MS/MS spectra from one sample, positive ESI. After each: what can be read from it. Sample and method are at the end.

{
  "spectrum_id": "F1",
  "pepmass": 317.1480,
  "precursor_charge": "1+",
  "peaks": [[285.1218, 100, "C16H17N2O3+"], [257.1270, 64, "C15H17N2O2+"], [243.1115, 16, "C14H15N2O2+"], [317.1461, 9, "precursor"], [229.1322, 7, "C14H17N2O+"], [279.2053, 4]]
}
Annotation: C17H21N2O4+; most likely C17H20N2O4 as [M+H]+. No structure assigned. RT = 6.5 min

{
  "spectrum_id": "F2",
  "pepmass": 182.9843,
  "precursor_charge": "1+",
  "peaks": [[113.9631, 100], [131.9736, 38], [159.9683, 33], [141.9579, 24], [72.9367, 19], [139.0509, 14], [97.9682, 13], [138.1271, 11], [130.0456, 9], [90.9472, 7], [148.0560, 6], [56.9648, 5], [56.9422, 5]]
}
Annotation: Reads as inorganic or metal-containing ion. RT = 6.6 min

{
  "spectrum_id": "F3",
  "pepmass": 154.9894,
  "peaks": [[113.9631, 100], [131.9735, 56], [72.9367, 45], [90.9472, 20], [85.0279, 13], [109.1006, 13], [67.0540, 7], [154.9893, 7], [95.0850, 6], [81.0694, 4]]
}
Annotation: Reads as inorganic or metal-containing ion. RT = 6.6 min

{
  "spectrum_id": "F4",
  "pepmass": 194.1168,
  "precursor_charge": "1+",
  "peaks": [[194.1165, 100, "precursor"], [135.0434, 36, "C8H7O2+"], [58.0651, 11, "C3H8N+"], [152.1059, 5, "C9H14NO+"], [170.9724, 3], [176.1054, 3, "C11H14NO+"], [180.1011, 3, "C10H14NO2+"], [136.1195, 2], [141.9697, 2], [89.0592, 2], [166.1214, 2, "C10H16NO+"], [176.0692, 2], [149.0589, 2, "C9H9O2+"], [135.1159, 1, "C10H15+"]]
}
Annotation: C11H16NO2+; most likely C11H15NO2 as [M+H]+. No structure assigned. RT = 6.7 min

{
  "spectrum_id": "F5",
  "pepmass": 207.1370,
  "peaks": [[207.1369, 100, "precursor"], [84.9592, 97], [147.0797, 96, "C10H11O+"], [89.0592, 94], [189.1264, 73, "C13H17O+"], [147.1160, 46, "C11H15+"], [143.9961, 38], [119.0849, 38, "C9H11+"], [149.0953, 35, "C10H13O+"], [161.1316, 34, "C12H17+"], [165.1266, 31, "C11H17O+"], [109.0643, 31, "C7H9O+"], [109.0278, 30, "C6H5O2+"], [184.9681, 29], [107.0851, 29, "C8H11+"], [133.1005, 28, "C10H13+"], [161.0953, 28, "C11H13O+"], [105.0695, 27, "C8H9+"], [139.1111, 25, "C9H15O+"], [123.0798, 23, "C8H11O+"], [171.1157, 22, "C13H15+"], [57.0699, 22, "C4H9+"], [95.0848, 21, "C7H11+"], [121.1004, 20, "C9H13+"], [95.0486, 20, "C6H7O+"], [93.0694, 20, "C7H9+"], [125.9855, 19], [189.0899, 18]]
}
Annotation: C13H19O2+; most likely C13H18O2 as [M+H]+. No structure assigned. RT = 6.7 min

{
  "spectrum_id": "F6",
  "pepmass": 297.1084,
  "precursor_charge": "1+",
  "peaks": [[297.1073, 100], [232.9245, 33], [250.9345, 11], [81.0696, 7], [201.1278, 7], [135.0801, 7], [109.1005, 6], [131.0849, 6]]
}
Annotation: The ion is C13H22KO5+. Another ion of the same compound would help confirm this. RT = 6.7 min

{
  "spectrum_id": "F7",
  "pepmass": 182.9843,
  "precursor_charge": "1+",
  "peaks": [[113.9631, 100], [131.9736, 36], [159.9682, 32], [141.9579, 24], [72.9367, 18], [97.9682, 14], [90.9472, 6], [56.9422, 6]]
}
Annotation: Reads as inorganic or metal-containing ion. RT = 6.7 min

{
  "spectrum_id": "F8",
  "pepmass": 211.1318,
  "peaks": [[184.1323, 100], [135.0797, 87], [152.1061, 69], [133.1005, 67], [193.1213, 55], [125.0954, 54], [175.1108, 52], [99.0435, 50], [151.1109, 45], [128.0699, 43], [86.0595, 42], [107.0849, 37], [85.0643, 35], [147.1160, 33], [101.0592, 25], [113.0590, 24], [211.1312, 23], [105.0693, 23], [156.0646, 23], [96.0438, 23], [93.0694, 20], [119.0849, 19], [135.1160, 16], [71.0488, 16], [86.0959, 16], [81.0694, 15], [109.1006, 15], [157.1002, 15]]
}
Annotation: Losses from the precursor: H2O to 193.1213, 2 H2O to 175.1108, C2H4O2 to 151.1109, CH2O2 + H2O to 147.1160. Small ions: 152.1061 C9H14NO+, 151.1109 C10H15O+, 147.1160 C11H15+, 135.1160 C10H15+, 135.0797 C9H11O+, 133.1005 C10H13+, 125.0954 C8H13O+, 119.0849 C9H11+, 113.0590 C6H9O2+, 109.1006 C8H13+, 107.0849 C8H11+, 105.0693 C8H9+, 101.0592 C5H9O2+, 99.0435 C5H7O2+, 93.0694 C7H9+, 86.0959 C5H12N+, 85.0643 C5H9O+, 81.0694 C6H9+, 71.0488 C4H7O+. RT = 6.7 min

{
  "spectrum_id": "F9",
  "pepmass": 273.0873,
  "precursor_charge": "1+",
  "peaks": [[215.0456, 100, "C9H12O4P+"], [187.0145, 73, "C7H8O4P+"], [175.0146, 63, "C6H8O4P+"], [273.0870, 19, "precursor"], [117.0692, 15, "C9H9+"], [98.9836, 7, "H4O4P+"], [115.0536, 5, "C9H7+"]]
}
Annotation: Ion formula probably C12H18O5P+. RT = 6.7 min

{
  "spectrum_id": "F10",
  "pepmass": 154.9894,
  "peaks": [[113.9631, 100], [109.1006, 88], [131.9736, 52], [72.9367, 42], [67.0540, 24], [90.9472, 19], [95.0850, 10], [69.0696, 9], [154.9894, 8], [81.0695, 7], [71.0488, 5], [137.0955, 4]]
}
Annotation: Reads as iron adduct ion (FeC4H7N2O+). RT = 6.7 min

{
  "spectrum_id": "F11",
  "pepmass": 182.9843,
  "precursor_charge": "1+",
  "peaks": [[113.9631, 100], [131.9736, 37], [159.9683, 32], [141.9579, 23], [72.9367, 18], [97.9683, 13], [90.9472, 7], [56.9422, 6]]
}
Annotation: Reads as inorganic or metal-containing ion. RT = 6.8 min

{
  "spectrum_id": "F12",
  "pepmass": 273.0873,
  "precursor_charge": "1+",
  "peaks": [[215.0455, 100, "C9H12O4P+"], [187.0145, 57, "C7H8O4P+"], [175.0146, 48, "C6H8O4P+"], [117.0692, 11, "C9H9+"], [139.1110, 10, "C9H15O+"], [121.1005, 9, "C9H13+"], [57.0335, 7, "C3H5O+"], [98.9836, 5, "H4O4P+"], [203.1266, 5], [273.0863, 5, "precursor"], [217.1421, 4], [115.0536, 4, "C9H7+"]]
}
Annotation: Ion formula probably C12H18O5P+. RT = 6.8 min

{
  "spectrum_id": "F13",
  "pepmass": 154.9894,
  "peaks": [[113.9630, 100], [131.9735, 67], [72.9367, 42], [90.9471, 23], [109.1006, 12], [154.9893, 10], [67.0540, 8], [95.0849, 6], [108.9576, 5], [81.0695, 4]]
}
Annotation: Reads as inorganic or metal-containing ion. RT = 6.9 min

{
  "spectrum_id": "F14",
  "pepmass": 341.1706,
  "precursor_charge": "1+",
  "peaks": [[89.0592, 100, "C4H9O2+"], [145.1215, 47, "C8H17O2+"], [99.0798, 31, "C6H11O+"], [139.0148, 28, "C3H8O4P+"], [57.0699, 15, "C4H9+"], [81.0694, 14, "C6H9+"], [101.0955, 10, "C6H13O+"], [95.0849, 10, "C7H11+"], [97.0643, 9, "C6H9O+"], [57.0335, 9, "C3H5O+"], [107.0851, 8, "C8H11+"], [109.0642, 7, "C7H9O+"], [73.0644, 7, "C4H9O+"], [83.0850, 6, "C6H11+"], [55.0543, 6, "C4H7+"], [121.1006, 6, "C9H13+"], [197.0560, 6, "C6H14O5P+"], [93.0694, 6, "C7H9+"], [67.0540, 6, "C5H7+"], [305.1726, 6], [125.0953, 6, "C8H13O+"], [109.1005, 6, "C8H13+"], [95.0485, 5, "C6H7O+"], [69.0696, 5, "C5H9+"], [135.0795, 5, "C9H11O+"], [273.1837, 5], [123.0799, 5, "C8H11O+"], [133.1004, 5, "C10H13+"]]
}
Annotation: Ion formula probably C14H30O7P+. RT = 6.9 min

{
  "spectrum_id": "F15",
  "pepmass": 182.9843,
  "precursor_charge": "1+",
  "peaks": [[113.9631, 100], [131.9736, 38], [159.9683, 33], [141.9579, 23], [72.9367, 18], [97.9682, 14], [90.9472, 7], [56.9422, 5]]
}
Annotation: Reads as inorganic or metal-containing ion. RT = 7.0 min

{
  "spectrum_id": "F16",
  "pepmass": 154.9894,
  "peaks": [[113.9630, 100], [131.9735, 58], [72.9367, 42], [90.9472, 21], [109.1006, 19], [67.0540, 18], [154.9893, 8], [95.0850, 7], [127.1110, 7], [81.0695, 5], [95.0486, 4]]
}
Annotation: Reads as inorganic or metal-containing ion. RT = 7.0 min

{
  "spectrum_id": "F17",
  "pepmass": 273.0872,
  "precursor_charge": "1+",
  "peaks": [[175.0145, 100, "C8H8KO2+"], [215.0455, 99, "C11H12KO2+"], [187.0145, 45, "C9H8KO2+"], [99.0798, 43, "C6H11O+"], [57.0335, 30, "C3H5O+"], [59.0491, 15, "C3H7O+"], [117.0692, 9, "C9H9+"], [273.0857, 9, "precursor"], [81.0694, 5, "C6H9+"], [121.1004, 5, "C9H13+"], [181.1216, 4, "C11H17O2+"]]
}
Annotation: Ion formula probably C14H18KO3+. Another ion of the same compound would help confirm this. RT = 7.0 min

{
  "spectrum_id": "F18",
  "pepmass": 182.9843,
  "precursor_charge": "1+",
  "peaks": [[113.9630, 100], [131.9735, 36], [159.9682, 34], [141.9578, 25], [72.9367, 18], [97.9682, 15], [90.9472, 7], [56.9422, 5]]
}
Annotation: Reads as inorganic or metal-containing ion. RT = 7.1 min

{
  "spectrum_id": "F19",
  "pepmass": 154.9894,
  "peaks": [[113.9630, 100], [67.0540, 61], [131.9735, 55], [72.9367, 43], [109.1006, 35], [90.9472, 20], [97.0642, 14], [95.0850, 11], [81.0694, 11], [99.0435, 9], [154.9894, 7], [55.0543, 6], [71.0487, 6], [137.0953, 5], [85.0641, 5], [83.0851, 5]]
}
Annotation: Reads as iron adduct ion (FeC4H7N2O+). RT = 7.1 min

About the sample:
Listed for the study as a whole: environmental samples, Synechococcus
MS platform: Q Exactive Plus
Preparation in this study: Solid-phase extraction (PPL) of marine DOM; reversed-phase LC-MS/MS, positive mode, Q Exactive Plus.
Method: positive mode MS2, Q Exactive Plus
Material: algal extract
Project: DOM Inter-Laboratory-LCMS-2021-Lab030
Repository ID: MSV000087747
